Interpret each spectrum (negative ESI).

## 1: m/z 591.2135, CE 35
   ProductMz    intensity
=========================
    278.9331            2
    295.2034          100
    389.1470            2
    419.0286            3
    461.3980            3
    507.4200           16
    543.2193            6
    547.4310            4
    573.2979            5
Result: Ion formula probably C22H39O18-. A better scan would help confirm this. Some main peaks are unassigned, so the spectrum may be mixed. Retention time: 25.8 min.

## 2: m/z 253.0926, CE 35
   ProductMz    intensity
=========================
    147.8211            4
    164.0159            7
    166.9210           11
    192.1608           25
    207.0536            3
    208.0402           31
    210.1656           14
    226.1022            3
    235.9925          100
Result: Ion formula probably C9H17O8-. Some main peaks are unassigned, so the spectrum may be mixed. Retention time: 25.8 min.

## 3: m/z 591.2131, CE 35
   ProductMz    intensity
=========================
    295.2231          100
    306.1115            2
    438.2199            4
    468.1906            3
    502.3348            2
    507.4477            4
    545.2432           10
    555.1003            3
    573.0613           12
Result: Ion formula probably C22H39O18-. A better scan would help confirm this. Some main peaks are unassigned, so the spectrum may be mixed. Retention time: 25.8 min.

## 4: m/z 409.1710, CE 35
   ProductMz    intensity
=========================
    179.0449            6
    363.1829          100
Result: Composition C17H29O11-; not identified further. A better scan would help confirm this. Some main peaks are unassigned, so the spectrum may be mixed. Retention time: 25.9 min.

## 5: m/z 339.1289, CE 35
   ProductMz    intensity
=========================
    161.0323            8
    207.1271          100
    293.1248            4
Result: Composition C13H23O10-; not identified further. A better scan would help confirm this. Some main peaks are unassigned, so the spectrum may be mixed. Retention time: 25.9 min.

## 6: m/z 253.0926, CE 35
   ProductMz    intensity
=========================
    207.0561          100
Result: Ion formula probably C9H17O8-. Some main peaks are unassigned, so the spectrum may be mixed. Retention time: 25.9 min.

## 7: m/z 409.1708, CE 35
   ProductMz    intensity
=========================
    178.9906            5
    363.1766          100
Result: Composition C17H29O11-; not identified further. A better scan would help confirm this. Some main peaks are unassigned, so the spectrum may be mixed. Retention time: 26.0 min.

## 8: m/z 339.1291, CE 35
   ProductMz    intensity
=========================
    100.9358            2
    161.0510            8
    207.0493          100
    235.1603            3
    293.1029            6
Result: Ion formula probably C13H23O10-. A better scan would help confirm this. Retention time: 26.0 min.

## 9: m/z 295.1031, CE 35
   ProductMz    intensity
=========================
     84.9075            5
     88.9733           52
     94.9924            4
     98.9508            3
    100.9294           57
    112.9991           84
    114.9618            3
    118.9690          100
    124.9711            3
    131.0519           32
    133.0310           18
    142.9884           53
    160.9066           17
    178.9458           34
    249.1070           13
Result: Composition C11H19O9-; not identified further. A better scan would help confirm this. Some main peaks are unassigned, so the spectrum may be mixed. Retention time: 26.1 min.

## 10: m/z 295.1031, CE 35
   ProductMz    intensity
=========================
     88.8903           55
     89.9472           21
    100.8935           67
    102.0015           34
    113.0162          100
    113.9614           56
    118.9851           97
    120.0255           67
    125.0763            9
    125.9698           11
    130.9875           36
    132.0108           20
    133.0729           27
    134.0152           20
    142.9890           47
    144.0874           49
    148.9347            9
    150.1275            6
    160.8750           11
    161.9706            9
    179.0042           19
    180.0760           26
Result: Composition C11H19O9-; not identified further. A better scan would help confirm this. Some main peaks are unassigned, so the spectrum may be mixed. Retention time: 26.2 min.

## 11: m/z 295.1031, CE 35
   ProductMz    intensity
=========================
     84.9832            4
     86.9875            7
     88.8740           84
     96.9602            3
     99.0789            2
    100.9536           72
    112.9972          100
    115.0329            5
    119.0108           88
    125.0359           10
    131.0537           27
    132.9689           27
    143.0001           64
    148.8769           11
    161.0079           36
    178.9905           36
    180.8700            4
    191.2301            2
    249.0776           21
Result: Composition C11H19O9-; not identified further. A better scan would help confirm this. Some main peaks are unassigned, so the spectrum may be mixed. Retention time: 26.2 min.

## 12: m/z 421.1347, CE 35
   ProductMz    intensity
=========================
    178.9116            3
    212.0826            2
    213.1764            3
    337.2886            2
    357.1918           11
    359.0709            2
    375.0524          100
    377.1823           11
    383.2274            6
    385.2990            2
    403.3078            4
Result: Ion formula probably C17H25O12-. A better scan would help confirm this. Some main peaks are unassigned, so the spectrum may be mixed. Retention time: 26.2 min.

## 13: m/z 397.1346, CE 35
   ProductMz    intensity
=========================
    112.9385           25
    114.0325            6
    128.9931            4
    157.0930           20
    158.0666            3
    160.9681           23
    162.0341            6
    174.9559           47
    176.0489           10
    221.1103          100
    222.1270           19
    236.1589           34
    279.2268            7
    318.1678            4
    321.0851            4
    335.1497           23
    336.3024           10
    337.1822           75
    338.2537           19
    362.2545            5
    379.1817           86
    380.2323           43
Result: Composition C15H25O12-; not identified further. A better scan would help confirm this. Some main peaks are unassigned, so the spectrum may be mixed. Retention time: 26.2 min.

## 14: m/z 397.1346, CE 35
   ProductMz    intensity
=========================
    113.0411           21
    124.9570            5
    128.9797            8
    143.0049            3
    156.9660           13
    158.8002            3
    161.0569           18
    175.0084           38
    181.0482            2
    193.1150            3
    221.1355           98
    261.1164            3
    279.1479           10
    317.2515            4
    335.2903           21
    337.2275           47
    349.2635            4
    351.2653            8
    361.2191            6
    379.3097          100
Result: Composition C15H25O12-; not identified further. A better scan would help confirm this. Some main peaks are unassigned, so the spectrum may be mixed. Retention time: 26.3 min.

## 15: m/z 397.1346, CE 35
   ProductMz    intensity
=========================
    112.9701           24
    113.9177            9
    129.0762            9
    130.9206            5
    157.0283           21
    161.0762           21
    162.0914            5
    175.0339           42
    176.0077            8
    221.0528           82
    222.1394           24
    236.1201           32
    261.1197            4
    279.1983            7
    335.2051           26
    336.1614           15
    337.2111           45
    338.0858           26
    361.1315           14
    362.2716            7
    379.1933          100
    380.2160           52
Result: Ion formula probably C15H25O12-. A better scan would help confirm this. Some main peaks are unassigned, so the spectrum may be mixed. Retention time: 26.3 min.

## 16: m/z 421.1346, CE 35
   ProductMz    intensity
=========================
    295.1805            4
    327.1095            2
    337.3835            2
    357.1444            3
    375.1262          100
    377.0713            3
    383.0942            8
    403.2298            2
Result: Ion formula probably C17H25O12-. Retention time: 26.3 min.

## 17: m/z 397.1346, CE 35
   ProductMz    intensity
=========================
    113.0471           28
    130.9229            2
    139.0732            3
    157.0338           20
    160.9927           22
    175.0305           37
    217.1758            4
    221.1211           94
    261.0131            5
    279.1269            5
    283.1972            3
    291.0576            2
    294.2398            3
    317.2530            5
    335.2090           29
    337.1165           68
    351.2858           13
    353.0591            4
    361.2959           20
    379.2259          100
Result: Composition C15H25O12-; not identified further. A better scan would help confirm this. Some main peaks are unassigned, so the spectrum may be mixed. Retention time: 26.4 min.

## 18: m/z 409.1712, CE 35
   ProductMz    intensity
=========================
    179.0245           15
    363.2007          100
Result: Composition C17H29O11-; not identified further. A better scan would help confirm this. Some main peaks are unassigned, so the spectrum may be mixed. Retention time: 26.4 min.

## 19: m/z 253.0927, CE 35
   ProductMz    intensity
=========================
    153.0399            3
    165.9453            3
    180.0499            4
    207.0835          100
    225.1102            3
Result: Ion formula probably C9H17O8-. Retention time: 26.5 min.

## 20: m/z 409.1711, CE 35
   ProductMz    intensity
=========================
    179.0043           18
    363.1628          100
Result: Composition C17H29O11-; not identified further. A better scan would help confirm this. Retention time: 26.5 min.

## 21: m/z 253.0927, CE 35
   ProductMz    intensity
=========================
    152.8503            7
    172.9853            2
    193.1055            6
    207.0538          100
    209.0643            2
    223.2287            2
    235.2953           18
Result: Ion formula probably C9H17O8-. Some main peaks are unassigned, so the spectrum may be mixed. Retention time: 26.6 min.

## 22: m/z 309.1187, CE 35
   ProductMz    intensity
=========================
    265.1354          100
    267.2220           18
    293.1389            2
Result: Ion formula probably C12H21O9-. Some main peaks are unassigned, so the spectrum may be mixed. Retention time: 26.6 min.

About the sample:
Listed for the study as a whole: Petroselinum crispum, blank sample
MS platform: LTQ-FT (Thermo Fisher Scientific)
Run details: organism: Petroselinum crispum; treatment: cultivation shelf grown; tissue: shoot; cultivar: Paramount
Title: LC-MS analysis of parsley
